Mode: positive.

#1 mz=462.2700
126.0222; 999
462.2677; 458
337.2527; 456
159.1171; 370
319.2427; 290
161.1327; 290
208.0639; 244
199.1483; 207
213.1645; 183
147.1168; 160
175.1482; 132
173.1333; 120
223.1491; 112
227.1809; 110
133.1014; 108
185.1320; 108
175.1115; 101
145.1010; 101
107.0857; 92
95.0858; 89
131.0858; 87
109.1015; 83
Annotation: Ion formula probably C26H40NO4S+. RT 3.8 min.
Annotated peaks: 462.2677 C26H40NO4S+ precursor; 337.2527 C24H33O+ loss of C2H7NO3S; 319.2427 C24H31+ loss of C2H9NO4S; 223.1491 C17H19+; 213.1645 C16H21+; 208.0639 C7H14NO4S+; 199.1483 C15H19+; 185.1320 C14H17+; 175.1482 C13H19+; 175.1115 C12H15O+; 173.1333 C13H17+; 161.1327 C12H17+; 159.1171 C12H15+; 147.1168 C11H15+; 145.1010 C11H13+; 133.1014 C10H13+; 131.0858 C10H11+; 126.0222 C2H8NO3S+; 109.1015 C8H13+; 107.0857 C8H11+; 95.0858 C7H11+

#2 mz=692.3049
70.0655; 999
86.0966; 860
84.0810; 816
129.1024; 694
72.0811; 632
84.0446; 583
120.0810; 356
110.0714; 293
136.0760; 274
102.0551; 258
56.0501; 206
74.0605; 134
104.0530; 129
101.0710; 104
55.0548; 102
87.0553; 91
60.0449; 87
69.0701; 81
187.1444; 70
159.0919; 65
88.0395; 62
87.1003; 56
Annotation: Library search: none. Formula: undetermined. By mass alone: 159.0919 C10H11N2+, 136.0760 C8H10NO+, 129.1024 C6H13N2O+, 120.0810 C8H10N+, 110.0714 C5H8N3+, 102.0551 C4H8NO2+, 101.0710 C4H9N2O+, 88.0395 C3H6NO2+, 87.0553 C3H7N2O+, 86.0966 C5H12N+, 84.0810 C5H10N+, 84.0446 C4H6NO+, 74.0605 C3H8NO+, 72.0811 C4H10N+, 70.0655 C4H8N+, 69.0701 C5H9+, 60.0449 C2H6NO+, 56.0501 C3H6N+, 55.0548 C4H7+. RT 3.8 min.

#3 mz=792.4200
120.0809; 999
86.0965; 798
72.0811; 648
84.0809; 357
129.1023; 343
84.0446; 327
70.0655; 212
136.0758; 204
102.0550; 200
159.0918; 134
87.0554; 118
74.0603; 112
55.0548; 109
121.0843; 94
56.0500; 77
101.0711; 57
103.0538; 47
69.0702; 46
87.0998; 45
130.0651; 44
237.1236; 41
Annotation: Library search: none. Formula: undetermined. By mass alone: 159.0918 C10H11N2+, 136.0758 C8H10NO+, 129.1023 C6H13N2O+, 120.0809 C8H10N+, 102.0550 C4H8NO2+, 101.0711 C4H9N2O+, 87.0554 C3H7N2O+, 86.0965 C5H12N+, 84.0809 C5H10N+, 84.0446 C4H6NO+, 74.0603 C3H8NO+, 72.0811 C4H10N+, 70.0655 C4H8N+, 56.0500 C3H6N+, 55.0548 C4H7+. RT 4.1 min.

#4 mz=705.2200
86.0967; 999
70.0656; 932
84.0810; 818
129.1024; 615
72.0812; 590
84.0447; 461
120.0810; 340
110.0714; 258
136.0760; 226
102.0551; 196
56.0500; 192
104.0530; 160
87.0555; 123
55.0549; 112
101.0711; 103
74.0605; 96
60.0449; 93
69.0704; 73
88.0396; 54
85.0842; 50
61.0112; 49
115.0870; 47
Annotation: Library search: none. Formula: undetermined. By mass alone: 136.0760 C8H10NO+, 129.1024 C6H13N2O+, 120.0810 C8H10N+, 110.0714 C5H8N3+, 102.0551 C4H8NO2+, 101.0711 C4H9N2O+, 88.0396 C3H6NO2+, 87.0555 C3H7N2O+, 86.0967 C5H12N+, 84.0810 C5H10N+, 84.0447 C4H6NO+, 74.0605 C3H8NO+, 72.0812 C4H10N+, 70.0656 C4H8N+, 69.0704 C5H9+, 60.0449 C2H6NO+, 56.0500 C3H6N+, 55.0549 C4H7+. RT 4.2 min.

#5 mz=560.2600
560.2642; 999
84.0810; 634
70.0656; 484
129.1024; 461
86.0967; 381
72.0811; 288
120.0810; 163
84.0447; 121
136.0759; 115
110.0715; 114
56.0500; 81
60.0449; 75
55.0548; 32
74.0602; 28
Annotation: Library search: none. Candidate ion formulas, none certain: C28H38N3O9+ (score 0.19, explains 94%). By mass alone: 136.0759 C8H10NO+, 129.1024 C6H13N2O+, 120.0810 C8H10N+, 110.0715 C5H8N3+, 86.0967 C5H12N+, 84.0810 C5H10N+, 84.0447 C4H6NO+, 72.0811 C4H10N+, 70.0656 C4H8N+, 60.0449 C2H6NO+, 56.0500 C3H6N+, 55.0548 C4H7+. RT 3.8 min.

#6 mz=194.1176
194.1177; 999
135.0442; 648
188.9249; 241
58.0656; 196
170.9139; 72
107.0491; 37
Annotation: Tentatively (4-carboxyphenyl)methyl-trimethylazanium, C[N+](C)(C)Cc1ccc(C(=O)O)cc1 or a related isomer (C11H16NO2, [M]+). Class: Benzene and substituted derivatives. RT 3.1 min.
Chance of each structure for C11H16NO2 [M]+: (4-carboxyphenyl)methyl-trimethylazanium, C[N+](C)(C)Cc1ccc(C(=O)O)cc1 43%; (3-carboxyphenyl)methyl-trimethylazanium, C[N+](C)(C)Cc1cccc(C(=O)O)c1 3%; other 54%
Annotated peaks: 194.1177 C11H16NO2+ precursor; 135.0442 C8H7O2+ loss of C3H9N; 107.0491 C7H7O+ loss of C4H9NO; 58.0656 C3H8N+ loss of C8H8O2

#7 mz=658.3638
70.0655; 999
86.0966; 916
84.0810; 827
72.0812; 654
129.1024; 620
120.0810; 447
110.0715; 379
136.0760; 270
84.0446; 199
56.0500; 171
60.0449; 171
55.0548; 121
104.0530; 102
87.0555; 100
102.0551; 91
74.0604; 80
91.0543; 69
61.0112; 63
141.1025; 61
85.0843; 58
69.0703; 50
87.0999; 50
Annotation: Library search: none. Formula: undetermined. By mass alone: 141.1025 C7H13N2O+, 136.0760 C8H10NO+, 129.1024 C6H13N2O+, 120.0810 C8H10N+, 110.0715 C5H8N3+, 102.0551 C4H8NO2+, 91.0543 C7H7+, 87.0555 C3H7N2O+, 86.0966 C5H12N+, 84.0810 C5H10N+, 84.0446 C4H6NO+, 74.0604 C3H8NO+, 72.0812 C4H10N+, 70.0655 C4H8N+, 69.0703 C5H9+, 60.0449 C2H6NO+, 56.0500 C3H6N+, 55.0548 C4H7+. RT 4.3 min.

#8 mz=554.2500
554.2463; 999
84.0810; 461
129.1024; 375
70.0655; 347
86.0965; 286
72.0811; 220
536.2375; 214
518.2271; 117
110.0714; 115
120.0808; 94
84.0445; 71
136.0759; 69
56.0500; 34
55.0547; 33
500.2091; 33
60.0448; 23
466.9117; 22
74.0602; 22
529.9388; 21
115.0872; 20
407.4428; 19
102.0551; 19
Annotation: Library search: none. Candidate ion formulas, none certain: C29H36N3O8+ (score 0.52, explains 90%). Top candidate: [M+H]+ of C29H35N3O8. If C29H36N3O8+: fragment formulas: 536.2375 C29H34N3O7+, 518.2271 C29H32N3O6+, 136.0759 C8H10NO+, 129.1024 C6H13N2O+, 120.0808 C8H10N+, 115.0872 C5H11N2O+, 110.0714 C5H8N3+, 102.0551 C4H8NO2+, 86.0965 C5H12N+, 84.0810 C5H10N+, 84.0445 C4H6NO+, 74.0602 C3H8NO+, 72.0811 C4H10N+, 70.0655 C4H8N+, 60.0448 C2H6NO+, 56.0500 C3H6N+, 55.0547 C4H7+. RT 3.8 min.

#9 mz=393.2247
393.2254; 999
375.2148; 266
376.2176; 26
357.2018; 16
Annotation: Tentatively 6-keto-PGF1a, CCCCCC(O)C=CC1C(O)CC(O)C1CC(=O)CCCCC(=O)O (C20H34O6, [M+Na]+). Class: Fatty Acyls. RT 3.9 min.
Chance of each structure for C20H34O6 [M+Na]+: 6-keto-PGF1a, CCCCCC(O)C=CC1C(O)CC(O)C1CC(=O)CCCCC(=O)O 65%; TXB2, CCCCCC(O)C=CC1OC(O)CC(O)C1CC=CCCCC(=O)O 12%; 19R-Hydroxy-PGE1, CC(O)CCCC(O)C=CC1C(O)CC(=O)C1CCCCCCC(=O)O 6%; other 17%
Annotated peaks: 393.2254 C20H34NaO6+ precursor; 375.2148 C20H32NaO5+ loss of H2O

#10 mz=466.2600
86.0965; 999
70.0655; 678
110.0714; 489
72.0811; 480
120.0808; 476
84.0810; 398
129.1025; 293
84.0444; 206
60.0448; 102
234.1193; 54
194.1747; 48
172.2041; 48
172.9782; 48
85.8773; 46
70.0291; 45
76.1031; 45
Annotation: Ion formula probably C25H40NO5S+. A better scan would help confirm this. RT 3.2 min.
Annotated peaks: 120.0808 C8H10N+; 86.0965 C5H12N+; 84.0810 C5H10N+; 84.0444 C4H6NO+; 72.0811 C4H10N+; 70.0655 C4H8N+; 70.0291 C3H4NO+; 60.0448 C2H6NO+

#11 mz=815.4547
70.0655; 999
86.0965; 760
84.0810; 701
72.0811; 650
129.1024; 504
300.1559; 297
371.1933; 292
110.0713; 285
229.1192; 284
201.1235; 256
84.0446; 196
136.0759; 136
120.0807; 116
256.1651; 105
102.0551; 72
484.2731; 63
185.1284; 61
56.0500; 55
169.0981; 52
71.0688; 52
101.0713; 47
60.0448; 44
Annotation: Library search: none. Formula: undetermined. By mass alone: 136.0759 C8H10NO+, 129.1024 C6H13N2O+, 120.0807 C8H10N+, 110.0713 C5H8N3+, 102.0551 C4H8NO2+, 86.0965 C5H12N+, 84.0810 C5H10N+, 84.0446 C4H6NO+, 72.0811 C4H10N+, 70.0655 C4H8N+, 56.0500 C3H6N+. RT 3.3 min.

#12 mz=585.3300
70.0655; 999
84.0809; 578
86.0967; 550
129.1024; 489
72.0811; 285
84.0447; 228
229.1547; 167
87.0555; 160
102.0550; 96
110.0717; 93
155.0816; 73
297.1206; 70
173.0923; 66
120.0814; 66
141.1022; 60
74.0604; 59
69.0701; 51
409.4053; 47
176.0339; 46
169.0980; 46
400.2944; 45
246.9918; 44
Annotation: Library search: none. Formula: undetermined. By mass alone: 173.0923 C7H13N2O3+, 155.0816 C7H11N2O2+, 141.1022 C7H13N2O+, 129.1024 C6H13N2O+, 120.0814 C8H10N+, 102.0550 C4H8NO2+, 87.0555 C3H7N2O+, 86.0967 C5H12N+, 84.0809 C5H10N+, 84.0447 C4H6NO+, 74.0604 C3H8NO+, 72.0811 C4H10N+, 70.0655 C4H8N+, 69.0701 C5H9+. RT 3.1 min.

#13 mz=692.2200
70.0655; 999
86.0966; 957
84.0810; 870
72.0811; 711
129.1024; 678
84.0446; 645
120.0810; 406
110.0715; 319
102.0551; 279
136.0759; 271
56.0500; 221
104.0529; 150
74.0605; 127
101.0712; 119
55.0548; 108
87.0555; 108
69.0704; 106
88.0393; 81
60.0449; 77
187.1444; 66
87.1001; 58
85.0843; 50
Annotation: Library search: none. Formula: undetermined. By mass alone: 136.0759 C8H10NO+, 129.1024 C6H13N2O+, 120.0810 C8H10N+, 110.0715 C5H8N3+, 102.0551 C4H8NO2+, 101.0712 C4H9N2O+, 88.0393 C3H6NO2+, 87.0555 C3H7N2O+, 86.0966 C5H12N+, 84.0810 C5H10N+, 84.0446 C4H6NO+, 74.0605 C3H8NO+, 72.0811 C4H10N+, 70.0655 C4H8N+, 69.0704 C5H9+, 60.0449 C2H6NO+, 56.0500 C3H6N+, 55.0548 C4H7+. RT 3.8 min.

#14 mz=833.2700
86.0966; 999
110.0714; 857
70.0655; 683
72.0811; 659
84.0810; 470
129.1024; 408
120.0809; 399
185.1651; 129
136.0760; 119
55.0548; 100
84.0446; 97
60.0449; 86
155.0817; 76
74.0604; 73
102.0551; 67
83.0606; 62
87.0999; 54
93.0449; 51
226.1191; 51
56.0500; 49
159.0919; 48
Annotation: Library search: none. Formula: undetermined. By mass alone: 155.0817 C7H11N2O2+, 136.0760 C8H10NO+, 129.1024 C6H13N2O+, 120.0809 C8H10N+, 110.0714 C5H8N3+, 102.0551 C4H8NO2+, 93.0449 C5H5N2+, 86.0966 C5H12N+, 84.0810 C5H10N+, 84.0446 C4H6NO+, 83.0606 C4H7N2+, 74.0604 C3H8NO+, 72.0811 C4H10N+, 70.0655 C4H8N+, 60.0449 C2H6NO+, 55.0548 C4H7+. RT 4.4 min.

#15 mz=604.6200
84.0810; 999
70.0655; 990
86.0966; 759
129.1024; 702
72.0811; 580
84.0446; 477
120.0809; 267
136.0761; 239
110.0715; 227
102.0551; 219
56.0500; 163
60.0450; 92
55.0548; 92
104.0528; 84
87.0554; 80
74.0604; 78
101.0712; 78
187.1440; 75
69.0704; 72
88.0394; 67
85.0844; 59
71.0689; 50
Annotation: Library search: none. Formula: undetermined. By mass alone: 136.0761 C8H10NO+, 129.1024 C6H13N2O+, 120.0809 C8H10N+, 110.0715 C5H8N3+, 102.0551 C4H8NO2+, 101.0712 C4H9N2O+, 88.0394 C3H6NO2+, 87.0554 C3H7N2O+, 86.0966 C5H12N+, 84.0810 C5H10N+, 84.0446 C4H6NO+, 74.0604 C3H8NO+, 72.0811 C4H10N+, 70.0655 C4H8N+, 69.0704 C5H9+, 60.0450 C2H6NO+, 56.0500 C3H6N+, 55.0548 C4H7+. RT 3.7 min.

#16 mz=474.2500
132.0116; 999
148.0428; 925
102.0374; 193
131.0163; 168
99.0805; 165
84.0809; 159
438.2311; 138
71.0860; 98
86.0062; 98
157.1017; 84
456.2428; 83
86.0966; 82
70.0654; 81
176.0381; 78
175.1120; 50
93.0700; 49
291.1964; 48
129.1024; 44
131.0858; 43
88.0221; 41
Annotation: Ion C23H40NO7S+, likely [M+H]+ of C23H39NO7S; structure open. Class: Carboxylic acids and derivatives. RT 3.8 min.
Annotated peaks: 456.2428 C23H38NO6S+ loss of H2O; 438.2311 C23H36NO5S+ loss of 2 H2O; 291.1964 C18H27O3+ loss of C5H13NO4S; 176.0381 C6H10NO3S+; 175.1120 C12H15O+; 157.1017 C12H13+; 148.0428 C5H10NO2S+; 132.0116 C4H6NO2S+; 131.0858 C10H11+; 131.0163 C5H7O2S+; 102.0374 C4H8NS+; 99.0805 C6H11O+; 93.0700 C7H9+; 88.0221 C3H6NS+; 86.0966 C5H12N+; 86.0062 C3H4NS+; 84.0809 C5H10N+; 71.0860 C5H11+; 70.0654 C4H8N+

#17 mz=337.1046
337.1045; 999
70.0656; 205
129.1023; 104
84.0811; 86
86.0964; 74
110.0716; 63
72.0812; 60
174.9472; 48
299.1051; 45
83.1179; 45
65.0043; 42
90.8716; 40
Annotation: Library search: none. Candidate ion formulas, none certain: C16H13N6O3+ (score 0.12, explains 64%). By mass alone: 129.1023 C6H13N2O+, 86.0964 C5H12N+, 84.0811 C5H10N+, 72.0812 C4H10N+, 70.0656 C4H8N+. RT 3.1 min.

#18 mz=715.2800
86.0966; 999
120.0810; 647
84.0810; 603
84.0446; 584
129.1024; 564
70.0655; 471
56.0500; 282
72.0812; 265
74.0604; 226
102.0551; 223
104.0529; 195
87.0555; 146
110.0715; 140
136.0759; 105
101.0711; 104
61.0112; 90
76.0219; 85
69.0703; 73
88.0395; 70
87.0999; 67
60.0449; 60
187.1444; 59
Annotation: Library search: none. Formula: undetermined. By mass alone: 136.0759 C8H10NO+, 129.1024 C6H13N2O+, 120.0810 C8H10N+, 110.0715 C5H8N3+, 102.0551 C4H8NO2+, 101.0711 C4H9N2O+, 88.0395 C3H6NO2+, 87.0555 C3H7N2O+, 86.0966 C5H12N+, 84.0810 C5H10N+, 84.0446 C4H6NO+, 74.0604 C3H8NO+, 72.0812 C4H10N+, 70.0655 C4H8N+, 69.0703 C5H9+, 60.0449 C2H6NO+, 56.0500 C3H6N+. RT 4.0 min.

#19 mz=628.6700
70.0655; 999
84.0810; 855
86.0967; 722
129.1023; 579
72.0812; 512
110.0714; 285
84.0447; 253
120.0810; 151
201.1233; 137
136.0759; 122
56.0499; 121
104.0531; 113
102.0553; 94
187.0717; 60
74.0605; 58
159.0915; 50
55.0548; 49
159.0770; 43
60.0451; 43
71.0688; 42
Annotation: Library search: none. Formula: undetermined. By mass alone: 136.0759 C8H10NO+, 129.1023 C6H13N2O+, 120.0810 C8H10N+, 110.0714 C5H8N3+, 102.0553 C4H8NO2+, 86.0967 C5H12N+, 84.0810 C5H10N+, 84.0447 C4H6NO+, 74.0605 C3H8NO+, 72.0812 C4H10N+, 70.0655 C4H8N+, 56.0499 C3H6N+. RT 3.2 min.

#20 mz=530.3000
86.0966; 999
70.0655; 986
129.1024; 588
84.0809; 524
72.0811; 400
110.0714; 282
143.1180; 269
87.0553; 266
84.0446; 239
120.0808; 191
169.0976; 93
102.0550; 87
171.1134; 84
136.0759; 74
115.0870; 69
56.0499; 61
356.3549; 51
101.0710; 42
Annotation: Ion formula probably C27H40N5O6+. A better scan would help confirm this. RT 3.2 min.
Annotated peaks: 171.1134 C8H15N2O2+; 169.0976 C8H13N2O2+; 143.1180 C7H15N2O+; 136.0759 C8H10NO+; 129.1024 C6H13N2O+; 120.0808 C8H10N+; 115.0870 C5H11N2O+; 110.0714 C5H8N3+; 102.0550 C4H8NO2+; 101.0710 C4H9N2O+; 87.0553 C3H7N2O+; 86.0966 C5H12N+; 84.0809 C5H10N+; 84.0446 C4H6NO+; 72.0811 C4H10N+; 70.0655 C4H8N+; 56.0499 C3H6N+

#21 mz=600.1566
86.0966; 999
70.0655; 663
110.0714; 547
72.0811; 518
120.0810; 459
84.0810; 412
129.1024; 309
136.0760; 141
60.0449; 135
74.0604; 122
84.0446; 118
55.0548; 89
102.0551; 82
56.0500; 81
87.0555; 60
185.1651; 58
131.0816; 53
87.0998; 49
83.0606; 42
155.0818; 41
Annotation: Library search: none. Formula: undetermined. By mass alone: 136.0760 C8H10NO+, 131.0816 C5H11N2O2+, 129.1024 C6H13N2O+, 120.0810 C8H10N+, 110.0714 C5H8N3+, 102.0551 C4H8NO2+, 87.0555 C3H7N2O+, 86.0966 C5H12N+, 84.0810 C5H10N+, 84.0446 C4H6NO+, 74.0604 C3H8NO+, 72.0811 C4H10N+, 70.0655 C4H8N+, 60.0449 C2H6NO+, 56.0500 C3H6N+, 55.0548 C4H7+. RT 4.3 min.

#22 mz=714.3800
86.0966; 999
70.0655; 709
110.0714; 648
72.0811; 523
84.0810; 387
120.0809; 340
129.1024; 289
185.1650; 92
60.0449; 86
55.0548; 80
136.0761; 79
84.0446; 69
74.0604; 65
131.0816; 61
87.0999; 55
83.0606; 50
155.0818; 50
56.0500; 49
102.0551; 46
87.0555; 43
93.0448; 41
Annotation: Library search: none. Formula: undetermined. By mass alone: 155.0818 C7H11N2O2+, 136.0761 C8H10NO+, 131.0816 C5H11N2O2+, 129.1024 C6H13N2O+, 120.0809 C8H10N+, 110.0714 C5H8N3+, 86.0966 C5H12N+, 84.0810 C5H10N+, 84.0446 C4H6NO+, 83.0606 C4H7N2+, 74.0604 C3H8NO+, 72.0811 C4H10N+, 70.0655 C4H8N+, 60.0449 C2H6NO+, 55.0548 C4H7+. RT 4.4 min.

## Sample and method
Sample origin: Mus musculus
Instrument: Q Exactive
Method: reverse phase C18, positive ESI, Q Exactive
Material: jejunum
Extract: methanol-water (1:1)
Project: ABX 3D Mouse Plates 1-16
MassIVE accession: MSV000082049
